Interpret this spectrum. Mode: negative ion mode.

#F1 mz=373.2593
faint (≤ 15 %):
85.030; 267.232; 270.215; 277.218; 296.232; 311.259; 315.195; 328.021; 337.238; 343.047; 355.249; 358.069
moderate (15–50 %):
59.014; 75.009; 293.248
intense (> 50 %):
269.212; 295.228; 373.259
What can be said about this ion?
Tentative composition C20H37O6-. Collision energy 27.5.

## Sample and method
Organism listed for the study: Helianthus annuus
Instrument: Q Exactive
Data set: Reference metabolome of Helianthus annuus, several tissues, redundant spectra removed
